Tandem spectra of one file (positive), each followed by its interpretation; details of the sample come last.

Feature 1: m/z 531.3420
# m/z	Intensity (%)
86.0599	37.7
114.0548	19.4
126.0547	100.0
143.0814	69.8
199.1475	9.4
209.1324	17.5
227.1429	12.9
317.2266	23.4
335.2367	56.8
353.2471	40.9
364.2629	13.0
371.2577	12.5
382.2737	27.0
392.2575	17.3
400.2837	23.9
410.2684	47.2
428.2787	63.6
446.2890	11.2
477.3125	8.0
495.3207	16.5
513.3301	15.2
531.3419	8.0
Ion formula probably C30H47N2O6+. Retention 190 s.
Fragment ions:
  531.3419: precursor
  513.3301: C30H45N2O5+ (loss of H2O)
  495.3207: C30H43N2O4+ (loss of 2 H2O)
  477.3125: C30H41N2O3+ (loss of 3 H2O)
  446.2890: C26H40NO5+ (loss of C4H7NO)
  428.2787: C26H38NO4+
  410.2684: C26H36NO3+
  400.2837: C25H38NO3+
  392.2575: C23H36O5+•
  382.2737: C25H36NO2+
  371.2577: C24H35O3+
  364.2629: C25H34NO+
  353.2471: C24H33O2+
  335.2367: C24H31O+
  227.1429: C16H19O+
  209.1324: C16H17+
  199.1475: C15H19+
  143.0814: C6H11N2O2+
  126.0547: C6H8NO2+
  114.0548: C5H8NO2+
  86.0599: C4H8NO+

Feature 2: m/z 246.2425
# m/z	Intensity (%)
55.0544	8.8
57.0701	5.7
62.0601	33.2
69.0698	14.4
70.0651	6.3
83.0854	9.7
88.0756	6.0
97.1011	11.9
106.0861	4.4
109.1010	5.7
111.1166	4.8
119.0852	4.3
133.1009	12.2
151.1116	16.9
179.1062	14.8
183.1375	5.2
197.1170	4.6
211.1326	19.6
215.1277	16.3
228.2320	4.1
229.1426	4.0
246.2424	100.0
C14H32NO2+; most likely C14H31NO2 as [M+H]+. No structure assigned. This scan alone may not settle the call. Retention 190 s.
Fragment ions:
  246.2424: precursor
  228.2320: C14H30NO+ (loss of H2O)
  111.1166: C8H15+
  109.1010: C8H13+
  106.0861: C4H12NO2+
  97.1011: C7H13+
  88.0756: C4H10NO+
  83.0854: C6H11+
  70.0651: C4H8N+
  69.0698: C5H9+
  62.0601: C2H8NO+
  57.0701: C4H9+
  55.0544: C4H7+

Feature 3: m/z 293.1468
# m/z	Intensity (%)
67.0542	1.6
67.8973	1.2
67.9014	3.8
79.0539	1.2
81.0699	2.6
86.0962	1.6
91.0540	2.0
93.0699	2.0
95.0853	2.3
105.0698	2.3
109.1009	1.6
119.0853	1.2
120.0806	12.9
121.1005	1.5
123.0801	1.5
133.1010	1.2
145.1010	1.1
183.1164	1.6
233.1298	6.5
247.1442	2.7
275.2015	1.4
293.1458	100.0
By mass alone: 133.1010 C10H13+, 121.1005 C9H13+, 120.0806 C8H10N+, 119.0853 C9H11+, 109.1009 C8H13+, 105.0698 C8H9+, 95.0853 C7H11+, 93.0699 C7H9+, 91.0540 C7H7+, 86.0962 C5H12N+, 81.0699 C6H9+, 79.0539 C6H7+, 67.0542 C5H7+. Retention 191 s.

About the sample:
Organism or sample type: Ruegeria arenilitoris
Acquired on: Q Exactive Plus
Preparation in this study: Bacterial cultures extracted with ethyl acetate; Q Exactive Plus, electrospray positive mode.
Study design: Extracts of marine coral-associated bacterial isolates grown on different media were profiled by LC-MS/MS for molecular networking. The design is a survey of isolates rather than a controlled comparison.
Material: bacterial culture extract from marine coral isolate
Extract: ethyl acetate
Method: Q Exactive Plus, positive ESI
Dataset: 18 Bacterial Strains 03092020
Repository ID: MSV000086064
